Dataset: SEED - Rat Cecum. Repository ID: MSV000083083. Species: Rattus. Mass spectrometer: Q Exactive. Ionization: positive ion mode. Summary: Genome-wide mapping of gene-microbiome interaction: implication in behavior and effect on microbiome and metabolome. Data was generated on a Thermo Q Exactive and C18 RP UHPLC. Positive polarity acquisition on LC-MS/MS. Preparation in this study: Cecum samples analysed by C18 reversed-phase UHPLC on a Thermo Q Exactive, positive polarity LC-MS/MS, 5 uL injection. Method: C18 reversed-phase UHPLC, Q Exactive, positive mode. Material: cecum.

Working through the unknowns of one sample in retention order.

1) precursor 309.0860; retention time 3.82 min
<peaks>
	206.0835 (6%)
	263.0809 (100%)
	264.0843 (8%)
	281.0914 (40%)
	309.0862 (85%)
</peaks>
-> [M+H]+ of C17H12N2O4, probably Flazin, O=C(O)c1cc2c([nH]c3ccccc32)c(-c2ccc(CO)o2)n1.
Possible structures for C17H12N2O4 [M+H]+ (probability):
  Flazin, O=C(O)c1cc2c([nH]c3ccccc32)c(-c2ccc(CO)o2)n1 0.76
  something else 0.24
Fragment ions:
  m/z 309.0862 C17H13N2O4+ (precursor)
  m/z 281.0914 C16H13N2O3+ (loss of CO)
  m/z 263.0809 C16H11N2O2+ (loss of CH2O2)

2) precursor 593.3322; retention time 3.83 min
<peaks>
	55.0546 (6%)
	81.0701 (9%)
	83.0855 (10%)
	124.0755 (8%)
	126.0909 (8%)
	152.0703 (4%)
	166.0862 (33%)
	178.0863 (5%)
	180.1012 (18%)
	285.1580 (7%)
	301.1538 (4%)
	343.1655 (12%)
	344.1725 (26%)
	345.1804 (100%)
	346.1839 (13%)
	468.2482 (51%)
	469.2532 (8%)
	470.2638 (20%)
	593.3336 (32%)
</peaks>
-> Tentatively Urobilinogen, CCC1=C(C)C(Cc2[nH]c(Cc3[nH]c(CC4NC(=O)C(C)=C4CC)c(C)c3CCC(=O)O)c(CCC(=O)O)c2C)NC1=O (C33H44N4O6, [M+H]+).
Possible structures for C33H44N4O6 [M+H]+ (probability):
  Urobilinogen, CCC1=C(C)C(Cc2[nH]c(Cc3[nH]c(CC4NC(=O)C(C)=C4CC)c(C)c3CCC(=O)O)c(CCC(=O)O)c2C)NC1=O 0.54
  something else 0.46
Fragment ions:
  m/z 593.3336 C33H45N4O6+ (precursor)
  m/z 470.2638 C26H36N3O5+
  m/z 468.2482 C26H34N3O5+
  m/z 345.1804 C19H25N2O4+
  m/z 344.1725 C19H24N2O4+•
  m/z 343.1655 C19H23N2O4+
  m/z 180.1012 C10H14NO2+
  m/z 178.0863 C10H12NO2+
  m/z 166.0862 C9H12NO2+
  m/z 126.0909 C7H12NO+
  m/z 124.0755 C7H10NO+
  m/z 83.0855 C6H11+
  m/z 81.0701 C6H9+
  m/z 55.0546 C4H7+

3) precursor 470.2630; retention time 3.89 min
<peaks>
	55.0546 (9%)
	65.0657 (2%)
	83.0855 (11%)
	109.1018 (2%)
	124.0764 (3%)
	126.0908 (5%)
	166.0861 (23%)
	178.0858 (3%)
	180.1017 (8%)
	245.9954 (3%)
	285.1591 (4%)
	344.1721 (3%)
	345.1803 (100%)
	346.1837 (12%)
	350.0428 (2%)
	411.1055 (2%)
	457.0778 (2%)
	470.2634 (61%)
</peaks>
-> Low-mass fragments fit 83.0855 C6H11+, 55.0546 C4H7+.

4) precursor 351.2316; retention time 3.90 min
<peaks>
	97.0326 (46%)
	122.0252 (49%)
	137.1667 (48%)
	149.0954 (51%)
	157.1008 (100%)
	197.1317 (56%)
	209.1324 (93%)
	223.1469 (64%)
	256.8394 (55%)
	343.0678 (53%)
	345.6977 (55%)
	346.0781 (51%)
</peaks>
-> Ion formula probably C24H31O2+.
Possible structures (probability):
  CC(=O)OC1(C(C)=O)CCC2C3C=C(C)C4=CC(O)CCC4(C)C3CCC21C as [M+H-2H2O]+ 0.10
  CC=CC(C)=CC=CC(C)=CC=CC=C(C)C=CC=C(C)C=COC=O as [M+H]+ 0.03
  something else 0.87
Fragment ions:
  m/z 223.1469 C17H19+
  m/z 209.1324 C16H17+
  m/z 197.1317 C15H17+
  m/z 157.1008 C12H13+
  m/z 149.0954 C10H13O+

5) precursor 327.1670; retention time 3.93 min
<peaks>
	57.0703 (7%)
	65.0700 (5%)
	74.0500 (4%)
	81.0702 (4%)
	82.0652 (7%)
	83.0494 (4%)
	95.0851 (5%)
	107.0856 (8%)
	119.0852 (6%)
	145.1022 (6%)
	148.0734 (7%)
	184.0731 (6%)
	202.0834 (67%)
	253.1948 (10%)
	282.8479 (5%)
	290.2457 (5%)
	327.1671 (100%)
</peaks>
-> Ion formula probably C17H24N2NaO3+.
Fragment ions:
  m/z 327.1671 C17H24N2NaO3+ (precursor)
  m/z 202.0834 C10H13NNaO2+
  m/z 184.0731 C10H11NNaO+
  m/z 148.0734 C7H11NNaO+
  m/z 119.0852 C9H11+
  m/z 107.0856 C8H11+
  m/z 95.0851 C7H11+
  m/z 83.0494 C5H7O+
  m/z 82.0652 C5H8N+
  m/z 81.0702 C6H9+
  m/z 57.0703 C4H9+

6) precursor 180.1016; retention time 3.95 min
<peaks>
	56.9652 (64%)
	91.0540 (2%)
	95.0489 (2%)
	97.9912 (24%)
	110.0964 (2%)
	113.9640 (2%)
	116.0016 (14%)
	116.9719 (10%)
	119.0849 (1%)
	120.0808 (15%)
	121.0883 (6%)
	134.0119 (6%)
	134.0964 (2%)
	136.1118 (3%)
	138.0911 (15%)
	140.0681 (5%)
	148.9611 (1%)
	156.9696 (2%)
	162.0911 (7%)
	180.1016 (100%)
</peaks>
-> Composition C10H14NO2+; not identified further.

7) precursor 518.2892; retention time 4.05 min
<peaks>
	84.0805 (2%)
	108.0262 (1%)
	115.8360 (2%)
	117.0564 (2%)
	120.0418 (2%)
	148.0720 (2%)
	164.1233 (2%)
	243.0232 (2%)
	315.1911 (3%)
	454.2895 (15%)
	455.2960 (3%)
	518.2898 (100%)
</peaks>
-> Ion formula probably C27H45NNaO5S+. This scan alone may not settle the call.

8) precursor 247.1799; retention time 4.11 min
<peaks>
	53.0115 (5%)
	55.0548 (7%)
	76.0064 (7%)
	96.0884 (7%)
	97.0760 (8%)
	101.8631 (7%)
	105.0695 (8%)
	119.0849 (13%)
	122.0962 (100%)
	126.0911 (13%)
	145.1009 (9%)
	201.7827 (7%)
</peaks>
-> Ion C15H23N2O+, likely [M+H]+ of C15H22N2O; structure open.
Fragment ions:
  m/z 145.1009 C11H13+
  m/z 126.0911 C7H12NO+
  m/z 122.0962 C8H12N+
  m/z 119.0849 C9H11+
  m/z 105.0695 C8H9+
  m/z 97.0760 C5H9N2+
  m/z 55.0548 C4H7+

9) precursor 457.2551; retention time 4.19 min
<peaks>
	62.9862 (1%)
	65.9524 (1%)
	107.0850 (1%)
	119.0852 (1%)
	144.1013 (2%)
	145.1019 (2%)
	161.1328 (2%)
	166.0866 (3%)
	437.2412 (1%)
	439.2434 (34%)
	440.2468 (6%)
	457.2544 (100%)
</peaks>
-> Ion C25H38NaO6+, likely [M+Na]+ of C25H38O6; structure open.
Fragment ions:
  m/z 457.2544 C25H38NaO6+ (precursor)
  m/z 439.2434 C25H36NaO5+ (loss of H2O)
  m/z 161.1328 C12H17+
  m/z 145.1019 C11H13+

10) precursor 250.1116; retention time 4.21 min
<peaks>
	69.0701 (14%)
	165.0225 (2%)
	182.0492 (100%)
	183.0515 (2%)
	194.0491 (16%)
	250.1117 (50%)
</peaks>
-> Tentatively N-(3-methylbut-2-enyl)-2-methylsulfanyl-7H-purin-6-amine, CSc1nc(NCC=C(C)C)c2[nH]cnc2n1 (C11H15N5S, [M+H]+).
Possible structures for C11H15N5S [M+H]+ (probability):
  N-(3-methylbut-2-enyl)-2-methylsulfanyl-7H-purin-6-amine, CSc1nc(NCC=C(C)C)c2[nH]cnc2n1 0.62
  something else 0.38
Fragment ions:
  m/z 250.1117 C11H16N5S+ (precursor)
  m/z 194.0491 C7H8N5S+ (loss of C4H8)
  m/z 182.0492 C6H8N5S+ (loss of C5H8)
  m/z 69.0701 C5H9+

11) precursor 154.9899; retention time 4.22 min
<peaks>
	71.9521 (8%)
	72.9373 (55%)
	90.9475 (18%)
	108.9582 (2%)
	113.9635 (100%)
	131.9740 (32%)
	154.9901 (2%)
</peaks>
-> Likely inorganic or metal-containing ion.

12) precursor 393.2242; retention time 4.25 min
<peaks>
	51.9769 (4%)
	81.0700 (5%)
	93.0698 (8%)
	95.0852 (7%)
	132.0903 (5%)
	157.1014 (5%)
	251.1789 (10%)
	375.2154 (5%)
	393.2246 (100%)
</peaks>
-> Ion C20H34NaO6+, likely [M+Na]+ of C20H34O6; structure open.
Possible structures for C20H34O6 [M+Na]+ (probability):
  TXB2, CCCCCC(O)C=CC1OC(O)CC(O)C1CC=CCCCC(=O)O 0.30
  6-keto-PGF1a, CCCCCC(O)C=CC1C(O)CC(O)C1CC(=O)CCCCC(=O)O 0.05
  19-hydroxyprostaglandin H1, CC(O)CCCC(O)C=CC1C2CC(OO2)C1CCCCCCC(=O)O 0.05
  something else 0.60
Fragment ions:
  m/z 393.2246 C20H34NaO6+ (precursor)
  m/z 375.2154 C20H32NaO5+ (loss of H2O)
  m/z 251.1789 C19H23+
  m/z 157.1014 C12H13+
  m/z 95.0852 C7H11+
  m/z 93.0698 C7H9+
  m/z 81.0700 C6H9+

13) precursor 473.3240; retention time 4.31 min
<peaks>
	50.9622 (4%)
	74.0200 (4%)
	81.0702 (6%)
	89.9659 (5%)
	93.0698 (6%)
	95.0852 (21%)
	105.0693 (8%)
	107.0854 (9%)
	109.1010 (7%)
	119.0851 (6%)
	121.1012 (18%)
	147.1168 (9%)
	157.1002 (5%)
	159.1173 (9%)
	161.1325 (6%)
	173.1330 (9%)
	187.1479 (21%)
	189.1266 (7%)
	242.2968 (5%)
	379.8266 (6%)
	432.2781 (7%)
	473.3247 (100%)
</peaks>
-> Ion formula probably C29H45O5+. This scan alone may not settle the call.
Fragment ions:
  m/z 473.3247 C29H45O5+ (precursor)
  m/z 189.1266 C13H17O+
  m/z 187.1479 C14H19+
  m/z 173.1330 C13H17+
  m/z 161.1325 C12H17+
  m/z 159.1173 C12H15+
  m/z 157.1002 C12H13+
  m/z 147.1168 C11H15+
  m/z 121.1012 C9H13+
  m/z 119.0851 C9H11+
  m/z 109.1010 C8H13+
  m/z 107.0854 C8H11+
  m/z 105.0693 C8H9+
  m/z 95.0852 C7H11+
  m/z 93.0698 C7H9+
  m/z 81.0702 C6H9+

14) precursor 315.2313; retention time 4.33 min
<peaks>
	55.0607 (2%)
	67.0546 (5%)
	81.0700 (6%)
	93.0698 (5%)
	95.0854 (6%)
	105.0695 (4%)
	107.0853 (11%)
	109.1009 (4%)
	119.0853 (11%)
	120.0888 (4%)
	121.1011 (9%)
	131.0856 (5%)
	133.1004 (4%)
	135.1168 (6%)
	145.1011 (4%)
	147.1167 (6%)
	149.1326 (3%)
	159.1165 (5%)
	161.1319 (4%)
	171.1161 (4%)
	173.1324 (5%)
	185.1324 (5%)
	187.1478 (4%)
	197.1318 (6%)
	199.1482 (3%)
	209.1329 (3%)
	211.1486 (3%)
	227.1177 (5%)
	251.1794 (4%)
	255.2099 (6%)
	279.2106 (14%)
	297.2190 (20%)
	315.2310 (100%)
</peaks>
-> Composition C21H31O2+; not identified further.
Fragment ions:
  m/z 315.2310 C21H31O2+ (precursor)
  m/z 279.2106 C21H27+ (loss of 2 H2O)
  m/z 255.2099 C19H27+ (loss of C2H4O2)
  m/z 251.1794 C19H23+ (loss of C2H8O2)
  m/z 211.1486 C16H19+
  m/z 199.1482 C15H19+
  m/z 197.1318 C15H17+
  m/z 187.1478 C14H19+
  m/z 185.1324 C14H17+
  m/z 173.1324 C13H17+
  m/z 171.1161 C13H15+
  m/z 161.1319 C12H17+
  m/z 159.1165 C12H15+
  m/z 149.1326 C11H17+
  m/z 147.1167 C11H15+
  m/z 145.1011 C11H13+
  m/z 135.1168 C10H15+
  m/z 133.1004 C10H13+
  m/z 131.0856 C10H11+
  m/z 121.1011 C9H13+
  m/z 119.0853 C9H11+
  m/z 109.1009 C8H13+
  m/z 107.0853 C8H11+
  m/z 105.0695 C8H9+
  m/z 95.0854 C7H11+
  m/z 93.0698 C7H9+
  m/z 81.0700 C6H9+
  m/z 67.0546 C5H7+

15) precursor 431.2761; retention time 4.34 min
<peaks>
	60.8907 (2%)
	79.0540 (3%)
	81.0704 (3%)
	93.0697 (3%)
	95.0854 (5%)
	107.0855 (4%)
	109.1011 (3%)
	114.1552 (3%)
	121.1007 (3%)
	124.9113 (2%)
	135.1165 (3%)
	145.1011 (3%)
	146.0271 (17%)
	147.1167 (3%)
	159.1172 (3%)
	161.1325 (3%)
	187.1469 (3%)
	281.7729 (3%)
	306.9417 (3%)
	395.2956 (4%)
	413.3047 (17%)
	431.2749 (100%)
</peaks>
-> Ion formula probably C24H40NaO5+.
